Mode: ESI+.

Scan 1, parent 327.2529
98.9842 ... 1.000, 277.2163 ... 0.690 (C18H29O2+ (loss of CH6O2))
327.2509 ... 0.540 (C19H35O4+ (precursor)), 295.2268 ... 0.444 (C18H31O3+ (loss of CH4O))
95.0857 ... 0.363 (C7H11+), 263.2006 ... 0.354 (C17H27O2+ (loss of C2H8O2))
109.1012 ... 0.331 (C8H13+), 149.1326 ... 0.325 (C11H17+)
121.1011 ... 0.323 (C9H13+), 97.1013 ... 0.312 (C7H13+)
309.2431 ... 0.306 (C19H33O3+ (loss of H2O)), 304.1644 ... 0.271
295.1693 ... 0.253, 133.1010 ... 0.245 (C10H13+)
125.0962 ... 0.237 (C8H13O+), 81.0698 ... 0.227 (C6H9+)
139.1118 ... 0.225 (C9H15O+), 245.1905 ... 0.221 (C17H25O+ (loss of C2H10O3))
Interpretation: Tentative composition C19H35O4+. Likely class: Fatty Acyls. (p = 0.88). RT = 22.1 min

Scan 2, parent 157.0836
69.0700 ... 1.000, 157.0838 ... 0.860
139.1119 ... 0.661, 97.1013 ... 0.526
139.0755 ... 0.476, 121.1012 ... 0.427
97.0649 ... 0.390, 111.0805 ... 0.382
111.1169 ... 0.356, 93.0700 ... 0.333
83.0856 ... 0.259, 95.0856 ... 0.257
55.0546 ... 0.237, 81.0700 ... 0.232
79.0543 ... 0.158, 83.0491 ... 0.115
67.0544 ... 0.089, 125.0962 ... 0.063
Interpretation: C6H14NaO3+; most likely C6H14O3 as [M+Na]+. No structure assigned. RT = 22.1 min

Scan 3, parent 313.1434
91.0543 ... 1.000 (C7H7+), 149.0235 ... 0.580 (C8H5O3+)
263.2006 ... 0.359, 235.2059 ... 0.064
281.2106 ... 0.054, 109.1013 ... 0.050 (C8H13+)
95.0855 ... 0.048 (C7H11+), 97.1013 ... 0.047 (C7H13+)
133.1013 ... 0.045 (C10H13+), 121.1012 ... 0.043 (C9H13+)
123.1167 ... 0.041 (C9H15+), 217.1949 ... 0.039
205.0863 ... 0.037, 245.1898 ... 0.037
161.1324 ... 0.033, 137.1326 ... 0.033
299.2217 ... 0.032, 197.1539 ... 0.032
Interpretation: [M+H]+ of C19H20O4; a weak lead is Benzyl butyl phthalate, CCCCOC(=O)c1ccccc1C(=O)OCc1ccccc1 or something close to it. (p = 0.64). RT = 22.1 min.
Structure candidates for C19H20O4 [M+H]+, most likely first: Benzyl butyl phthalate, CCCCOC(=O)c1ccccc1C(=O)OCc1ccccc1 0.12; something else 0.88

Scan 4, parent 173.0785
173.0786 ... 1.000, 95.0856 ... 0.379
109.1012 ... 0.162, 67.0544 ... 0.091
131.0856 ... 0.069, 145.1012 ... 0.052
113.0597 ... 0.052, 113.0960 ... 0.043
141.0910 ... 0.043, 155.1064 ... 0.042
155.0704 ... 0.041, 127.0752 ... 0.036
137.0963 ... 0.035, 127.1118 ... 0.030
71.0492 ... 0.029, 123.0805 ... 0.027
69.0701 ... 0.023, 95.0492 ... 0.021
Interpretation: Tentative composition C6H14NaO4+. Another ion of the same compound would help confirm this. RT = 22.1 min

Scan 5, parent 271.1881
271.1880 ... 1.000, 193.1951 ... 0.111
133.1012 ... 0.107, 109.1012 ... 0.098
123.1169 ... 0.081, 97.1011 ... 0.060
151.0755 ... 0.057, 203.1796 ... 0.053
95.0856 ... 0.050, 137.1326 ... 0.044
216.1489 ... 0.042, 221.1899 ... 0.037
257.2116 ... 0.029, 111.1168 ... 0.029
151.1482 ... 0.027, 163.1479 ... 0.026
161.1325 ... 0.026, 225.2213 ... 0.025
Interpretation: No confident formula. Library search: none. RT = 22.1 min

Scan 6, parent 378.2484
185.0809 ... 1.000 (C9H13O4+), 129.0183 ... 0.919 (C5H5O4+)
259.1542 ... 0.344 (C13H23O5+), 216.2227 ... 0.088
157.0131 ... 0.081 (C6H5O5+), 304.1710 ... 0.047
117.0547 ... 0.030, 139.0029 ... 0.029
59.0527 ... 0.025, 121.1013 ... 0.021
243.1584 ... 0.021, 86.0403 ... 0.021
115.0690 ... 0.020
Interpretation: Likely Tributyl citrate, CCCCOC(=O)CC(O)(CC(=O)OCCCC)C(=O)OCCCC (C18H32O7, [M+NH4]+). (p = 0.77). RT = 22.1 min.
Structure candidates for C18H32O7 [M+NH4]+, most likely first: Tributyl citrate, CCCCOC(=O)CC(O)(CC(=O)OCCCC)C(=O)OCCCC 0.77; tris(2-methylpropyl) 2-hydroxypropane-1,2,3-tricarboxylate, CC(C)COC(=O)CC(O)(CC(=O)OCC(C)C)C(=O)OCC(C)C 0.04; something else 0.19

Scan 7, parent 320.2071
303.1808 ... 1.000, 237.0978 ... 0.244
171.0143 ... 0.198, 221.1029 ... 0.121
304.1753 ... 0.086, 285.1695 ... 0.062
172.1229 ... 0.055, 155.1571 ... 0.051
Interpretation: Precursor loses NH3 to 303.1808. Formula candidates: C15H30NO6+, score 0.80. If C15H30NO6+: main product ions: 304.1753 C14H26NO6+, 303.1808 C15H27O6+, 285.1695 C15H25O5+, 221.1029 C9H17O6+. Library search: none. RT = 22.1 min

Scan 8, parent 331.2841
264.2040 ... 1.000, 275.1256 ... 0.960
95.0856 ... 0.442 (C7H11+), 217.1699 ... 0.428
313.2740 ... 0.336 (C19H37O3+ (loss of H2O)), 83.0856 ... 0.314 (C6H11+)
81.0700 ... 0.309 (C6H9+), 259.1908 ... 0.234 (C14H27O4+ (loss of C5H12))
109.1014 ... 0.232 (C8H13+), 163.1482 ... 0.219 (C12H19+)
71.0856 ... 0.218 (C5H11+), 97.1012 ... 0.203 (C7H13+)
249.1859 ... 0.198, 98.9842 ... 0.196
245.2265 ... 0.194 (C18H29+ (loss of CH10O4)), 151.1120 ... 0.190 (C10H15O+)
263.2367 ... 0.186 (C18H31O+ (loss of CH8O3)), 304.1696 ... 0.182
Interpretation: C19H39O4+; most likely C19H38O4 as [M+H]+. No structure assigned. (p = 0.97). RT = 22.1 min

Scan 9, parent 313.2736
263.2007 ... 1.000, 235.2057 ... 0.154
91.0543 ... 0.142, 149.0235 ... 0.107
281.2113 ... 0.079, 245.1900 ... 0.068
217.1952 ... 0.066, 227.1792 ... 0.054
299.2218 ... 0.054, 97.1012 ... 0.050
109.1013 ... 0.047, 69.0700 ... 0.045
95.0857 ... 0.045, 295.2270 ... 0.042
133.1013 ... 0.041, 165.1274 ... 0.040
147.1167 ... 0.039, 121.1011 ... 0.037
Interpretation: Ion formula C19H37O3+; adduct and structure open. Another ion of the same compound would help confirm this. Much of the strong signal is not assigned to this ion. RT = 22.1 min

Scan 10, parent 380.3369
195.1229 ... 1.000 (C8H19O5+), 89.0597 ... 0.343
133.0860 ... 0.247, 177.1122 ... 0.096
313.1930 ... 0.067, 218.7562 ... 0.066
277.2172 ... 0.059, 107.0704 ... 0.054 (C4H11O3+)
133.1014 ... 0.047 (C10H13+), 57.0701 ... 0.039
332.8379 ... 0.030
Interpretation: [M+NH4]+ of C20H42O5; a weak lead is 3,6,9,12-Tetraoxatetracosan-1-ol, CCCCCCCCCCCCOCCOCCOCCOCCO or something close to it. Likely class: Organooxygen compounds. (p = 0.68). RT = 22.2 min.
Structure candidates for C20H42O5 [M+NH4]+, most likely first: 3,6,9,12-Tetraoxatetracosan-1-ol, CCCCCCCCCCCCOCCOCCOCCOCCO 0.68; 2-[2-[2-(2-dodecan-2-yloxyethoxy)ethoxy]ethoxy]ethanol, CCCCCCCCCCC(C)OCCOCCOCCOCCO 0.09; 2-[2-[2-(2-dodecan-3-yloxyethoxy)ethoxy]ethoxy]ethanol, CCCCCCCCCC(CC)OCCOCCOCCOCCO 0.06; something else 0.17

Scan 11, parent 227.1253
227.1257 ... 1.000 (C10H20NaO4+ (precursor)), 69.0700 ... 0.132 (C5H9+)
97.1013 ... 0.113 (C7H13+), 121.1012 ... 0.112 (C9H13+)
209.1903 ... 0.111, 83.0855 ... 0.103 (C6H11+)
95.0856 ... 0.097 (C7H11+), 135.1168 ... 0.091 (C10H15+ (loss of H5NaO4))
125.0961 ... 0.090 (C8H13O+), 149.1325 ... 0.085
191.1798 ... 0.085, 109.1014 ... 0.083 (C8H13+)
111.1169 ... 0.083 (C8H15+), 195.1751 ... 0.077
57.0702 ... 0.070 (C4H9+), 81.0699 ... 0.065 (C6H9+)
177.1637 ... 0.060, 97.0649 ... 0.054 (C6H9O+)
Interpretation: C10H20NaO4+; most likely C10H20O4 as [M+Na]+. No structure assigned. A better scan would help confirm this. (p = 0.81). RT = 22.2 min

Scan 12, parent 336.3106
151.0966 ... 1.000 (C6H15O4+), 89.0598 ... 0.346
216.8412 ... 0.220, 304.1673 ... 0.106
199.1588 ... 0.055, 318.1801 ... 0.052
87.9150 ... 0.047, 53.9382 ... 0.045
Interpretation: [M+NH4]+ of C18H38O4; a weak lead is Triethylene Glycol Monododecyl Ether, CCCCCCCCCCCCOCCOCCOCCO or something close to it. Likely class: Organooxygen compounds. A better scan would help confirm this. (p = 0.67). RT = 22.2 min.
Structure candidates for C18H38O4 [M+NH4]+, most likely first: Triethylene Glycol Monododecyl Ether, CCCCCCCCCCCCOCCOCCOCCO 0.67; 2-[2-[2-(10-methylundecoxy)ethoxy]ethoxy]ethanol, CC(C)CCCCCCCCCOCCOCCOCCO 0.05; 2-[2-[2-(3-methylundecoxy)ethoxy]ethoxy]ethanol, CCCCCCCCC(C)CCOCCOCCOCCO 0.04; 2-[2-[2-(9-methylundecoxy)ethoxy]ethoxy]ethanol, CCC(C)CCCCCCCCOCCOCCOCCO 0.04; 2-[2-[2-(5-methylundecoxy)ethoxy]ethoxy]ethanol, CCCCCCC(C)CCCCOCCOCCOCCO 0.03; something else 0.17

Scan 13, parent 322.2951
151.0966 ... 1.000 (C6H15O4+), 89.0597 ... 0.523
215.9297 ... 0.236, 133.0860 ... 0.158
85.1012 ... 0.098 (C6H13+), 117.0546 ... 0.096 (C5H9O3+)
57.0701 ... 0.096 (C4H9+), 305.2691 ... 0.079 (C17H37O4+ (loss of NH3))
304.1755 ... 0.068, 71.0857 ... 0.063 (C5H11+)
107.0704 ... 0.055 (C4H11O3+), 304.1583 ... 0.055
287.3352 ... 0.050, 170.0173 ... 0.047
140.9867 ... 0.044, 314.3410 ... 0.043
134.9323 ... 0.041, 103.9153 ... 0.040
Interpretation: [M+NH4]+ of C17H36O4; a weak lead is 2-[2-(2-undecoxyethoxy)ethoxy]ethanol, CCCCCCCCCCCOCCOCCOCCO or something close to it. Likely class: Organooxygen compounds. (p = 0.70). RT = 22.2 min.
Structure candidates for C17H36O4 [M+NH4]+, most likely first: 2-[2-(2-undecoxyethoxy)ethoxy]ethanol, CCCCCCCCCCCOCCOCCOCCO 0.70; something else 0.30

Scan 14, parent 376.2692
203.1278 ... 1.000 (C10H19O4+), 189.1121 ... 0.504 (C9H17O4+)
125.0963 ... 0.397 (C8H13O+), 345.2276 ... 0.238 (C18H33O6+ (loss of CH5N))
217.1437 ... 0.223 (C11H21O4+), 139.1116 ... 0.131 (C9H15O+)
277.2164 ... 0.118 (C18H29O2+ (loss of CH9NO4)), 153.0909 ... 0.112 (C9H13O2+)
97.1013 ... 0.106 (C7H13+), 157.1223 ... 0.099 (C9H17O2+)
111.0804 ... 0.095 (C7H11O+), 217.9201 ... 0.091
135.0804 ... 0.086 (C9H11O+), 139.0754 ... 0.086 (C8H11O2+)
121.1014 ... 0.084 (C9H13+), 217.9095 ... 0.078
83.0855 ... 0.077 (C6H11+), 143.1068 ... 0.073 (C8H15O2+)
Interpretation: C19H38NO6+; most likely C19H34O6 as [M+NH4]+. No structure assigned. (p = 0.86). RT = 22.2 min

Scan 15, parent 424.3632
239.1491 ... 1.000 (C10H23O6+), 133.0861 ... 0.583
89.0598 ... 0.517, 216.1074 ... 0.108
304.1722 ... 0.086, 177.1124 ... 0.084
216.1203 ... 0.078, 151.0966 ... 0.070 (C6H15O4+)
195.1220 ... 0.048 (C8H19O5+), 230.0589 ... 0.047
250.9301 ... 0.047, 360.4094 ... 0.046
137.0315 ... 0.044, 110.1172 ... 0.041
161.9198 ... 0.041, 306.3368 ... 0.041
340.0381 ... 0.040, 316.9921 ... 0.039
Interpretation: [M+NH4]+ of C22H46O6; a weak lead is Laureth-5, CCCCCCCCCCCCOCCOCCOCCOCCOCCO or something close to it. Likely class: Organooxygen compounds. (p = 0.67). RT = 22.2 min.
Structure candidates for C22H46O6 [M+NH4]+, most likely first: Laureth-5, CCCCCCCCCCCCOCCOCCOCCOCCOCCO 0.67; CCCCCCCCCCC(C)OCCOCCOCCOCCOCCO 0.06; something else 0.27

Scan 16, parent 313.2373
263.2008 ... 1.000 (C17H27O2+ (loss of CH6O2)), 91.0543 ... 0.603 (C7H7+)
149.0234 ... 0.299, 281.2112 ... 0.223 (C17H29O3+ (loss of CH4O))
295.2265 ... 0.210 (C18H31O3+ (loss of H2O)), 235.2053 ... 0.201 (C16H27O+ (loss of C2H6O3))
95.0856 ... 0.176 (C7H11+), 121.1012 ... 0.151 (C9H13+)
147.1168 ... 0.123 (C11H15+), 277.2168 ... 0.117 (C18H29O2+ (loss of 2 H2O))
217.1951 ... 0.110 (C16H25+ (loss of C2H8O4)), 245.1898 ... 0.109 (C17H25O+ (loss of CH8O3))
197.1537 ... 0.095 (C12H21O2+), 109.1012 ... 0.093 (C8H13+)
281.1552 ... 0.089, 299.2211 ... 0.088 (C17H31O4+ (loss of CH2))
239.1435 ... 0.086, 304.1635 ... 0.086
Interpretation: A weak lead: FA 17:2;O2 methyl ester, C18H32O4, [M+H]+. (p = 0.51). RT = 22.2 min

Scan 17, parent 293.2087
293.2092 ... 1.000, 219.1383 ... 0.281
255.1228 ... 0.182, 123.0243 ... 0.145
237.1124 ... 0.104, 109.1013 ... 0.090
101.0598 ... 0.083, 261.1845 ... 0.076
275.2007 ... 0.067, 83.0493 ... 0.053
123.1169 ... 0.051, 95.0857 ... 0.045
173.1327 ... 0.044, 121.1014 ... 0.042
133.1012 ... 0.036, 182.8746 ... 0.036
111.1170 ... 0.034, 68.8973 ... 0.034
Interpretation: Ion formula C16H30NaO3+; adduct and structure open. Another ion of the same compound would help confirm this. RT = 22.3 min

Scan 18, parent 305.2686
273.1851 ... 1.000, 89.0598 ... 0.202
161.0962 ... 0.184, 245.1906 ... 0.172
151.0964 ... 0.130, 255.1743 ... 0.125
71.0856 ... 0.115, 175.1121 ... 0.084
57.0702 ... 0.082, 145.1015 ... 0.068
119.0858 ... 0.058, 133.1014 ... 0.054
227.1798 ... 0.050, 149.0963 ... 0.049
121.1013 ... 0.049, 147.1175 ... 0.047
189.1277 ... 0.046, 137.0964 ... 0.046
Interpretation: Tentative composition C17H37O4+. Much of the strong signal is not assigned to this ion. RT = 22.3 min

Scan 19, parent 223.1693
149.0235 ... 1.000, 149.1326 ... 0.507 (C11H17+ (loss of C3H6O2))
223.1696 ... 0.363 (C14H23O2+ (precursor)), 191.1432 ... 0.350 (C13H19O+ (loss of CH4O))
177.0549 ... 0.255, 163.1483 ... 0.224 (C12H19+ (loss of C2H4O2))
173.1326 ... 0.221 (C13H17+ (loss of CH6O2)), 107.0856 ... 0.182 (C8H11+)
95.0857 ... 0.171 (C7H11+), 109.1014 ... 0.131 (C8H13+)
93.0701 ... 0.118 (C7H9+), 121.1013 ... 0.117 (C9H13+)
135.0806 ... 0.093 (C9H11O+ (loss of C5H12O)), 81.0699 ... 0.091 (C6H9+)
205.1951 ... 0.086, 67.0544 ... 0.077 (C5H7+)
135.1169 ... 0.073 (C10H15+ (loss of C4H8O2)), 131.0857 ... 0.067
Interpretation: Ion formula C14H23O2+; adduct and structure open. (p = 0.92). RT = 22.3 min

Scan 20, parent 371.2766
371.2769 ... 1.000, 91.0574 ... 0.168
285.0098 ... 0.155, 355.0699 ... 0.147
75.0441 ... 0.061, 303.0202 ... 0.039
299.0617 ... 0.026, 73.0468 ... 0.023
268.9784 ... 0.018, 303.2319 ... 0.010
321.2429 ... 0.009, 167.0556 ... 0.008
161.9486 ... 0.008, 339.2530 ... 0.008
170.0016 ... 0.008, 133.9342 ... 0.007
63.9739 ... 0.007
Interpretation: Ion formula C19H40NaO5+; adduct and structure open. Another ion of the same compound would help confirm this. RT = 22.3 min

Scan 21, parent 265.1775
265.1789 ... 1.000 (C14H26NaO3+ (precursor)), 109.1014 ... 0.232 (C8H13+)
209.1171 ... 0.171, 95.0855 ... 0.143 (C7H11+)
121.1014 ... 0.109 (C9H13+), 187.1488 ... 0.088 (C14H19+ (loss of H7NaO3))
205.1953 ... 0.078, 205.1591 ... 0.069 (C14H21O+ (loss of H5NaO2))
233.1903 ... 0.068, 159.1170 ... 0.067 (C12H15+)
81.0700 ... 0.066 (C6H9+), 128.8906 ... 0.064
191.1794 ... 0.064 (C14H23+ (loss of H3NaO3)), 135.1167 ... 0.063 (C10H15+)
83.0856 ... 0.062 (C6H11+), 57.0702 ... 0.056 (C4H9+)
149.0966 ... 0.053, 84.9290 ... 0.053
Interpretation: C14H26NaO3+; most likely C14H26O3 as [M+Na]+. No structure assigned. Another ion of the same compound would help confirm this. (p = 0.89). RT = 22.3 min

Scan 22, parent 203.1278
133.1012 ... 1.000, 189.1123 ... 0.567 (C9H17O4+ (loss of CH2))
125.0962 ... 0.391 (C8H13O+ (loss of C2H6O3)), 111.0805 ... 0.301 (C7H11O+ (loss of C3H8O3))
83.0855 ... 0.263 (C6H11+), 97.1014 ... 0.190 (C7H13+)
203.1280 ... 0.184 (C10H19O4+ (precursor)), 185.1325 ... 0.182
139.0753 ... 0.182 (C8H11O2+ (loss of C2H8O2)), 157.0859 ... 0.159 (C8H13O3+ (loss of C2H6O))
147.1167 ... 0.121, 161.0963 ... 0.121
143.1068 ... 0.110 (C8H15O2+ (loss of C2H4O2)), 107.0854 ... 0.095 (C8H11+ (loss of C2H8O4))
119.0855 ... 0.090 (C9H11+ (loss of CH8O4)), 55.0545 ... 0.090 (C4H7+)
135.0805 ... 0.089 (C9H11O+ (loss of CH8O3)), 153.0910 ... 0.079 (C9H13O2+ (loss of CH6O2))
Interpretation: Ion formula C10H19O4+; adduct and structure open. (p = 1.00). RT = 22.3 min

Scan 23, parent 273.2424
163.1482 ... 1.000, 181.1588 ... 0.717
259.1906 ... 0.667, 191.1431 ... 0.367
149.1327 ... 0.341 (C11H17+), 213.1850 ... 0.341 (C13H25O2+ (loss of C3H8O))
223.1694 ... 0.332, 205.1953 ... 0.305 (C15H25+ (loss of CH8O3))
223.2057 ... 0.244 (C15H27O+ (loss of CH6O2)), 95.0856 ... 0.225 (C7H11+)
121.1013 ... 0.220 (C9H13+), 83.0856 ... 0.212 (C6H11+)
81.0699 ... 0.208 (C6H9+), 107.0856 ... 0.208 (C8H11+)
173.1326 ... 0.203, 135.1169 ... 0.194 (C10H15+)
97.1012 ... 0.176 (C7H13+), 109.1013 ... 0.135 (C8H13+)
Interpretation: C16H33O3+; most likely C16H32O3 as [M+H]+. No structure assigned. (p = 0.99). RT = 22.3 min

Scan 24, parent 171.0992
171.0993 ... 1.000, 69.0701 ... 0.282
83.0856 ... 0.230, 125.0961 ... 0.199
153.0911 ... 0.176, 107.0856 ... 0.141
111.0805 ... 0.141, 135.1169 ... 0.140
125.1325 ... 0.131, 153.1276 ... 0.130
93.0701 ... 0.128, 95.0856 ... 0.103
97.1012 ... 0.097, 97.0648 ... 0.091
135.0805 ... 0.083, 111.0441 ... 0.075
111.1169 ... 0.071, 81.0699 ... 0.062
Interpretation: Fragments with one fitting formula: 111.0441 C6H7O2+, 97.0648 C6H9O+. No confident formula. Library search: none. RT = 22.4 min

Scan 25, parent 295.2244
295.2259 ... 1.000 (C18H31O3+ (precursor)), 263.2008 ... 0.506 (C17H27O2+ (loss of CH4O))
277.2166 ... 0.287 (C18H29O2+ (loss of H2O)), 217.1958 ... 0.175 (C16H25+ (loss of C2H6O3))
235.2061 ... 0.168 (C16H27O+ (loss of C2H4O2)), 57.0702 ... 0.145 (C4H9+)
121.1012 ... 0.142 (C9H13+), 107.0855 ... 0.133 (C8H11+)
69.0700 ... 0.100 (C5H9+), 245.1906 ... 0.087 (C17H25O+ (loss of CH6O2))
95.0857 ... 0.086 (C7H11+), 267.2327 ... 0.082 (C17H31O2+ (loss of CO))
165.1281 ... 0.076 (C11H17O+), 165.0913 ... 0.075 (C10H13O2+)
83.0857 ... 0.072 (C6H11+), 130.0835 ... 0.070
155.8359 ... 0.069, 204.0131 ... 0.068
Interpretation: Tentative composition C18H31O3+. (p = 0.69). RT = 22.4 min

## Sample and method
Listed for the study as a whole: Synechococcus, environmental samples
MS platform: Q Exactive HF
Study design: Interlaboratory comparison of LC-MS/MS analysis of marine dissolved organic matter (DOM) and an algae extract. Samples include an algae extract, a marine DOM sample, and mixtures of the two at different ratios, with QC mix and water blanks.
Preparation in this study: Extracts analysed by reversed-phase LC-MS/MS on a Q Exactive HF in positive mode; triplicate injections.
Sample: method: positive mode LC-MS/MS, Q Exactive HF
Study: DOM Interlab-LCMS 2021 - Lab24
